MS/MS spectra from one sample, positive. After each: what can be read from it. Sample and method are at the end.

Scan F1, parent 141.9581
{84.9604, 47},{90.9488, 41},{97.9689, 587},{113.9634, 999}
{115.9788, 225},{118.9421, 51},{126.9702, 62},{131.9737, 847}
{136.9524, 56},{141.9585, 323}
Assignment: Likely inorganic or metal-containing ion. It comes off at 14.8 min.

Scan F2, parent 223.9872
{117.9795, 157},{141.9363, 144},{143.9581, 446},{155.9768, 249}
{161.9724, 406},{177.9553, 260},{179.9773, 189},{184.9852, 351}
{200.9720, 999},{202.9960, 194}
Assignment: Likely inorganic or metal-containing ion. It comes off at 14.6 min.

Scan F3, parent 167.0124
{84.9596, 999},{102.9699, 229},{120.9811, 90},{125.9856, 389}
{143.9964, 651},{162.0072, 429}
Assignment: Likely inorganic or metal-containing ion. It comes off at 14.7 min.

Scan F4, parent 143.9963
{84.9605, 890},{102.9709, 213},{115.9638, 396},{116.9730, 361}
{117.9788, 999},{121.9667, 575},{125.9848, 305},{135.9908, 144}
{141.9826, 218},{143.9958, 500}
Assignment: Likely inorganic or metal-containing ion. It comes off at 14.7 min.

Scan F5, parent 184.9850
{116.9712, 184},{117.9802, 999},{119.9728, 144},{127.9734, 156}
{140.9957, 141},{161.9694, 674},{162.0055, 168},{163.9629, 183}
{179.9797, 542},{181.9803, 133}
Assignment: Likely inorganic or metal-containing ion. This scan alone may not settle the call. It comes off at 14.7 min.

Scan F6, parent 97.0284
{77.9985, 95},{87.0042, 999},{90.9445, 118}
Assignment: Best ion formula, uncertain: C5H5O2+. This scan alone may not settle the call. Much of the strong signal is not assigned to this ion. It comes off at 14.7 min.

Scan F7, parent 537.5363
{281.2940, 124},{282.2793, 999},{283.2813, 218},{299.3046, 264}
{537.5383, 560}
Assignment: Tentatively N-[2-(hexadecanoylamino)ethyl]hexadecanamide, CCCCCCCCCCCCCCCC(=O)NCCNC(=O)CCCCCCCCCCCCCCC or a related isomer (C34H68N2O2, [M+H]+). Class: Fatty Acyls. It comes off at 14.2 min.
Fragment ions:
281.2940 C18H37N2+
282.2793 C18H36NO+
299.3046 C18H39N2O+
537.5383 C34H69N2O2+ precursor
Possible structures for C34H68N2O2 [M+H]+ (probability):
N-[2-(hexadecanoylamino)ethyl]hexadecanamide, CCCCCCCCCCCCCCCC(=O)NCCNC(=O)CCCCCCCCCCCCCCC 68%
other 32%

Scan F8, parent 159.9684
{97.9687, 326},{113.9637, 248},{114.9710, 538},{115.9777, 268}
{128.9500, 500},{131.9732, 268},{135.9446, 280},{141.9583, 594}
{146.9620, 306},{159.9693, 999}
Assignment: Likely inorganic or metal-containing ion. It comes off at 14.8 min.

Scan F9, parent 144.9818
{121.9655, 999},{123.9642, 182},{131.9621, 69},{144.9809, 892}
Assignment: Likely inorganic or metal-containing ion. It comes off at 14.1 min.

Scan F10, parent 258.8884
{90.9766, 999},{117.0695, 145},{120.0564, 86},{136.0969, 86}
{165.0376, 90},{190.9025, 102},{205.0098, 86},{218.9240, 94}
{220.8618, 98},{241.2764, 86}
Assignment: Likely salt cluster ion: CH5O4Cl2Na3K+. This scan alone may not settle the call. It comes off at 14.1 min.

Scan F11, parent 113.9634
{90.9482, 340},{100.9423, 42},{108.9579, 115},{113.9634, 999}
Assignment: Likely inorganic or metal-containing ion. It comes off at 14.8 min.

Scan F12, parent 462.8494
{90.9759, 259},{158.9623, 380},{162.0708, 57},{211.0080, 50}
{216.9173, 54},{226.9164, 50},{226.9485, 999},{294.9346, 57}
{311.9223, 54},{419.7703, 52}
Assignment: Likely inorganic or metal-containing ion. This scan alone may not settle the call. It comes off at 14.4 min.

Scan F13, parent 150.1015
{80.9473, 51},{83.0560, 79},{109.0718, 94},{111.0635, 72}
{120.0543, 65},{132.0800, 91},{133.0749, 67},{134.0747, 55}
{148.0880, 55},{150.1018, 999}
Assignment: The ion is C8H12N3+. This scan alone may not settle the call. It comes off at 14.6 min.

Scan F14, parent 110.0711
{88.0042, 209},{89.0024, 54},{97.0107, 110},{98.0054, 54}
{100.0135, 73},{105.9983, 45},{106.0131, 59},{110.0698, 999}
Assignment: The ion is C5H8N3+. This scan alone may not settle the call. It comes off at 14.4 min.

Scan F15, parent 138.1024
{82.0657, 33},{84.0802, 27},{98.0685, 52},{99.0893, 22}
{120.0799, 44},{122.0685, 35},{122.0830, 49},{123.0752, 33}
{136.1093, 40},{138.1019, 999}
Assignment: Likely formula C7H11N3 ([M+H]+, ion C7H12N3+). It comes off at 14.6 min.

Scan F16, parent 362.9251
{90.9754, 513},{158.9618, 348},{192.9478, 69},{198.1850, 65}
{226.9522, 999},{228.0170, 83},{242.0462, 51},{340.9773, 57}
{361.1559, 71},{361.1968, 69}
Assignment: Likely inorganic or metal-containing ion. It comes off at 14.1 min.

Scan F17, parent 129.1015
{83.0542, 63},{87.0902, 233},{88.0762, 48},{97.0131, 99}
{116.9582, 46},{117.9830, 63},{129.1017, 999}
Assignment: Likely formula C6H12N2O ([M+H]+, ion C6H13N2O+). This scan alone may not settle the call. It comes off at 14.6 min.
Fragment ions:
87.0902 C4H11N2+ loss of C2H2O
88.0762 C4H10NO+ loss of C2H3N
129.1017 C6H13N2O+ precursor
Possible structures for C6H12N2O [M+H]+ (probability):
1-Acetylpiperazine, CC(=O)N1CCNCC1 11%
other 89%

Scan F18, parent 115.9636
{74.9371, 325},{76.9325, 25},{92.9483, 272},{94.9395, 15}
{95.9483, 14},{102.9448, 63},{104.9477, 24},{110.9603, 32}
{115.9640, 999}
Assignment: Likely inorganic or metal-containing ion. It comes off at 14.6 min.

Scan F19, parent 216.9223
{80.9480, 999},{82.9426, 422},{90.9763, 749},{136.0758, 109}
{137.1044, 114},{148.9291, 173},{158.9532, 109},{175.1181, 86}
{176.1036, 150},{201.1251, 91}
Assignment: Likely inorganic or metal-containing ion. It comes off at 14.1 min.

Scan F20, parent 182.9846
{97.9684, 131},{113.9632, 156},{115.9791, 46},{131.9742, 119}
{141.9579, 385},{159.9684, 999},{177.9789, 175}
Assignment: Likely inorganic or metal-containing ion. It comes off at 14.8 min.

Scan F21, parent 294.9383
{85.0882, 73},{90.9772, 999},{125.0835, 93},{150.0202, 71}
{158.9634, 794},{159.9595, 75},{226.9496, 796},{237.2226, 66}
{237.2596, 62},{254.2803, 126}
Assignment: Likely salt cluster ion: C4O4F6Na3+. It comes off at 14.5 min.

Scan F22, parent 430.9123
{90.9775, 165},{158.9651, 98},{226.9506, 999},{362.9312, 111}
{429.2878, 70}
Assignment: Likely inorganic or metal-containing ion. It comes off at 14.4 min.

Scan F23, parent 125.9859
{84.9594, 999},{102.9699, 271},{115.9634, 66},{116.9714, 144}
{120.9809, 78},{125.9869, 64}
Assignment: Likely inorganic or metal-containing ion. It comes off at 14.7 min.

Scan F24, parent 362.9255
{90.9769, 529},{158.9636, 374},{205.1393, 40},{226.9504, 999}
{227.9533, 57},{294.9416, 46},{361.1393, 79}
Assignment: Likely inorganic or metal-containing ion. It comes off at 14.6 min.

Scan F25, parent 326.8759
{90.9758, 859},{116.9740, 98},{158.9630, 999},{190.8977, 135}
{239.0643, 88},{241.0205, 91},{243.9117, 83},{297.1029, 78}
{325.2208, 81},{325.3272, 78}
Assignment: Likely inorganic or metal-containing ion. This scan alone may not settle the call. It comes off at 14.5 min.

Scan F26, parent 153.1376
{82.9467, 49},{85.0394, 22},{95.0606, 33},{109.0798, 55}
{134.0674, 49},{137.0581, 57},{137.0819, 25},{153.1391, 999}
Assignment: Best ion formula, uncertain: C9H17N2+. This scan alone may not settle the call. It comes off at 14.5 min.

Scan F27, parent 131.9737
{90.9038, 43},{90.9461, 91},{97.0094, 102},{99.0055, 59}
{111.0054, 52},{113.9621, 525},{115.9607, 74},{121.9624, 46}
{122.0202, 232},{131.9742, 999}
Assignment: Likely iron adduct ion: FeC2H6NO2+. This scan alone may not settle the call. It comes off at 14.8 min.

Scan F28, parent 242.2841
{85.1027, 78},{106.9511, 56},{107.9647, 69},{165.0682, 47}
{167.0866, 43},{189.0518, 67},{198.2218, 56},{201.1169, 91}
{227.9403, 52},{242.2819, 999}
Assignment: Best ion formula, uncertain: C16H36N+. It comes off at 14.6 min.

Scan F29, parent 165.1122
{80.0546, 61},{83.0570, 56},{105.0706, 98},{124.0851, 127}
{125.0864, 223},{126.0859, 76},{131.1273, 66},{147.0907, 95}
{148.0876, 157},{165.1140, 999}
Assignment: The ion is C8H13N4+. This scan alone may not settle the call. It comes off at 14.5 min.

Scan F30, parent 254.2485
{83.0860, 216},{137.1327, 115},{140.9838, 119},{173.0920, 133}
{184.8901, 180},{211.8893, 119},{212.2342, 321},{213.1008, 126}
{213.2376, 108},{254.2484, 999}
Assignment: Best ion formula, uncertain: C16H32NO+. This scan alone may not settle the call. It comes off at 14.6 min.

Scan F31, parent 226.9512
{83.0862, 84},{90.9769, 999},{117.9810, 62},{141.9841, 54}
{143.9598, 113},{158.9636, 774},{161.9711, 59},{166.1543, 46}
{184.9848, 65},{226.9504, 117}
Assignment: Likely inorganic or metal-containing ion. It comes off at 14.2 min.

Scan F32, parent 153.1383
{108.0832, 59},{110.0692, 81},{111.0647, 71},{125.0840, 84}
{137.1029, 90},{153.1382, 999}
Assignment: Best ion formula, uncertain: C9H17N2+. It comes off at 14.1 min.

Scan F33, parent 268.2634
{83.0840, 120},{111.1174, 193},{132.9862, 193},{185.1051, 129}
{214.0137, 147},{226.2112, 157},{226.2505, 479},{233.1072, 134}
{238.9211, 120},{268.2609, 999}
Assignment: Best ion formula, uncertain: C17H34NO+. It comes off at 14.1 min.

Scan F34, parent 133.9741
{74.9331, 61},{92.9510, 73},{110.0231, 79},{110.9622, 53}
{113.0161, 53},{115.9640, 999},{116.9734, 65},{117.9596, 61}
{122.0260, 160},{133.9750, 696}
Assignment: Likely inorganic or metal-containing ion. This scan alone may not settle the call. It comes off at 14.7 min.

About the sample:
Source: Citrus sinensis
Acquired on: maXis 4G
Preparation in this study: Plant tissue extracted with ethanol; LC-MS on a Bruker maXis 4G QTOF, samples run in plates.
Sample metadata: material: Budwood; hlb disease rating: 1.5; genotype: rootstock: Sour Orange; strain: Parson Brown; health: Survivor
Project: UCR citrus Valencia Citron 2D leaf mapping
